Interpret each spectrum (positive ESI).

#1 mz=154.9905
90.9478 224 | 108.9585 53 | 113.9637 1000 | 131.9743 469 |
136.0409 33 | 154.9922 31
Likely inorganic or metal-containing ion. Estimated probability 0.80. RT = 211 s

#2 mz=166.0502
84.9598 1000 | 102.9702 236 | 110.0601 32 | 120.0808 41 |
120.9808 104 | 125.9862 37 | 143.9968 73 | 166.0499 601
Probably not a sample metabolite as such: calcium adduct ion, CaC2H12N3O3+. Estimated probability 0.59. RT = 219 s

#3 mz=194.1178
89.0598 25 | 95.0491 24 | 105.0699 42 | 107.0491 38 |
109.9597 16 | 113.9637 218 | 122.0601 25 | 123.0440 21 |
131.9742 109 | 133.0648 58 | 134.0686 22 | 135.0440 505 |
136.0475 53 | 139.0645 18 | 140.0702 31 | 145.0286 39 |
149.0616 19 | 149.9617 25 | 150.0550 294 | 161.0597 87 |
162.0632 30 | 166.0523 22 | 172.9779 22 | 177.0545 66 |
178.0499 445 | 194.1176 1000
Likely formula C11H15NO2 ([M+H]+, ion C11H16NO2+). RT = 218 s

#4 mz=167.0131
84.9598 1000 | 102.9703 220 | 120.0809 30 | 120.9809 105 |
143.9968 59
Likely inorganic or metal-containing ion. Estimated probability 0.80. RT = 212 s

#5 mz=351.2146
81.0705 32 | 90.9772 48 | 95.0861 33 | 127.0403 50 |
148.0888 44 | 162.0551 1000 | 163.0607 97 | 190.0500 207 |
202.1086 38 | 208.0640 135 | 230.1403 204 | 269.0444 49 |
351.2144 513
Ion formula probably C18H32NaO5+. This spectrum alone may not be enough to confirm it. Much of the strong signal is not assigned to this ion. RT = 222 s

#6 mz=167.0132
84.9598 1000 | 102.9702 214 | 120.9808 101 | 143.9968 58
Likely inorganic or metal-containing ion. Estimated probability 0.80. RT = 218 s

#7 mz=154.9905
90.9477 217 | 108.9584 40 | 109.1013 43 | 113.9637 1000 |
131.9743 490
Likely inorganic or metal-containing ion. Estimated probability 0.80. RT = 220 s

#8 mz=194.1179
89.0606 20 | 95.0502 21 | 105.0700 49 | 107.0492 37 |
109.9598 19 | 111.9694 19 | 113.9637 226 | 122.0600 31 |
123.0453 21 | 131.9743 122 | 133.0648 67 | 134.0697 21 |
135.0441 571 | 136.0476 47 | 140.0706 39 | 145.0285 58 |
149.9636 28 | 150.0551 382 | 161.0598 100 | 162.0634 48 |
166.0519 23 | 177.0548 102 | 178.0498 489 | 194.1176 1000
Likely formula C11H15NO2 ([M+H]+, ion C11H16NO2+). RT = 212 s

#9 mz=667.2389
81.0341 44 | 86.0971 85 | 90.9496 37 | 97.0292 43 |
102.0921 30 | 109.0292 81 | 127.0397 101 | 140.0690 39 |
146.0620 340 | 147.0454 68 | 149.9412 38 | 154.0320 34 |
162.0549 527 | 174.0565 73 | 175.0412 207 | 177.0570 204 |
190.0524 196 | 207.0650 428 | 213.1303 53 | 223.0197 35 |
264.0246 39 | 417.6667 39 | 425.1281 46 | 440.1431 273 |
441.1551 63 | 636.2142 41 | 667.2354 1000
Fragments with one fitting formula: 127.0397 C6H7O3+, 109.0292 C6H5O2+, 102.0921 C5H12NO+, 97.0292 C5H5O2+, 86.0971 C5H12N+, 81.0341 C5H5O+. Possible markers: 86.0971 (leucine or isoleucine immonium). RT = 210 s

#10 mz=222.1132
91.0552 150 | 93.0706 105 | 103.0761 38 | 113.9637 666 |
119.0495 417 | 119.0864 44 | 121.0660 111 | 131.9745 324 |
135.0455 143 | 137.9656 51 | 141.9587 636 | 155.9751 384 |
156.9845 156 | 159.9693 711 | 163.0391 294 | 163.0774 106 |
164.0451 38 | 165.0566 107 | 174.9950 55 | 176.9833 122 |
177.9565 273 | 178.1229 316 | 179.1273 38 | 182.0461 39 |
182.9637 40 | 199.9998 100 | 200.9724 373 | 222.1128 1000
Ion formula probably C12H16NO3+. This scan alone may not settle the call. Much of the strong signal is not assigned to this ion. RT = 220 s

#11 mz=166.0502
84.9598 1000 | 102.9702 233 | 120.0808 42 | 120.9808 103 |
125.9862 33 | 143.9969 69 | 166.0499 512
Probably not a sample metabolite as such: calcium adduct ion, CaC2H12N3O3+. Estimated probability 0.59. RT = 212 s

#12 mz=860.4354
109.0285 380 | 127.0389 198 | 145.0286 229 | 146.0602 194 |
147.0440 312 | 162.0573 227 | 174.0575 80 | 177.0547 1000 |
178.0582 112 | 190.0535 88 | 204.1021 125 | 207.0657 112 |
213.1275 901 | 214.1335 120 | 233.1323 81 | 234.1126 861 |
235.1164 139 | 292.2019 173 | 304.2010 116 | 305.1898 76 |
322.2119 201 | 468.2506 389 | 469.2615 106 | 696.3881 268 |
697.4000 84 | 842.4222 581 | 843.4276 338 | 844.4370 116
Losses from the precursor: H2O to 842.4222. RT = 212 s

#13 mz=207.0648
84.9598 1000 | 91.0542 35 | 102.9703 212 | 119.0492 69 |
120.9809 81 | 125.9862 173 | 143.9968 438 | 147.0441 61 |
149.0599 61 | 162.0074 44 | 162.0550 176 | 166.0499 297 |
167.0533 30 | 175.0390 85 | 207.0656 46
Probably not a sample metabolite as such: calcium adduct ion, CaC5H15N2O4+. Estimated probability 0.87. RT = 208 s

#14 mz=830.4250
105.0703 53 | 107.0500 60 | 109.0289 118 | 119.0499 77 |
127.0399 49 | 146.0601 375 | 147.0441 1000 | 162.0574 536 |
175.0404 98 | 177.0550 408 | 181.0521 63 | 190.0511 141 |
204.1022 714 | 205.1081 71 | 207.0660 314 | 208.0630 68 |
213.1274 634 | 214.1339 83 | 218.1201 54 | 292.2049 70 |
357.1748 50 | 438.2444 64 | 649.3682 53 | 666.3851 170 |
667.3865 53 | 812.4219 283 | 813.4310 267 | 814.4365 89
Fragments with one fitting formula: 109.0289 C6H5O2+, 107.0500 C7H7O+, 105.0703 C8H9+. RT = 212 s

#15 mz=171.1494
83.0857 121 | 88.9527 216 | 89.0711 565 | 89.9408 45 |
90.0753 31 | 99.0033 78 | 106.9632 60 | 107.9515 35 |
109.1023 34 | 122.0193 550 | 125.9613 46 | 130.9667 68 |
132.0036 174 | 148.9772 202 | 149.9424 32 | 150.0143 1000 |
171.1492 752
Ion formula probably C9H19N2O+. This spectrum alone may not be enough to confirm it. Much of the strong signal is not assigned to this ion. RT = 213 s

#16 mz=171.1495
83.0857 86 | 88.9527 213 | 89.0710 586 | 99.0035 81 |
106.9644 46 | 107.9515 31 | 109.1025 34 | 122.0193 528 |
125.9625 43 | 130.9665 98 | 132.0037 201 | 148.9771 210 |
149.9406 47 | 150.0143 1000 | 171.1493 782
Ion formula probably C9H19N2O+. This spectrum alone may not be enough to confirm it. Much of the strong signal is not assigned to this ion. RT = 220 s

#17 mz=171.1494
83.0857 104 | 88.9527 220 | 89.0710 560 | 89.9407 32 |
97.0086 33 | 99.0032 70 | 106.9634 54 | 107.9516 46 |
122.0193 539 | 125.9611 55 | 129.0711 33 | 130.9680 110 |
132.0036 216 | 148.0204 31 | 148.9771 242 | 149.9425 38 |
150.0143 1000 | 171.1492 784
Ion formula probably C9H19N2O+. This spectrum alone may not be enough to confirm it. Much of the strong signal is not assigned to this ion. RT = 207 s

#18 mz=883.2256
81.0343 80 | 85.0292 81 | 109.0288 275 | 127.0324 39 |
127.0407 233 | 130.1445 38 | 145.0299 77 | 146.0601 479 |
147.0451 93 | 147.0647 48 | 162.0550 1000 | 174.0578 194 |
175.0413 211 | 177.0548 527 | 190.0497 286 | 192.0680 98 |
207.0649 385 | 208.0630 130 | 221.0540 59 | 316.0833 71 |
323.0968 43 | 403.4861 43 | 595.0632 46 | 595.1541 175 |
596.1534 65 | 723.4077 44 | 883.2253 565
Fragments with one fitting formula: 109.0288 C6H5O2+, 85.0292 C4H5O2+, 81.0343 C5H5O+. RT = 215 s

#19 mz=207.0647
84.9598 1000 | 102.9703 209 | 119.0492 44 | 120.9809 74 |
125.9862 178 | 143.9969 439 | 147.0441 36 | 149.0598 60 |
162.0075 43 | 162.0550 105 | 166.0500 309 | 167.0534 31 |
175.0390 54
Probably not a sample metabolite as such: calcium adduct ion, CaC5H15N2O4+. Estimated probability 0.87. RT = 213 s

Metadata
Source: Zea mays
Acquired on: Q-Exactive
Preparation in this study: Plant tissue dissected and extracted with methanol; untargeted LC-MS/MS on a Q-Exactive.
Material: corn plant tissue
Treatment: untreated control
Extract: methanol
Data set: Corn-Bacillus Interaction V
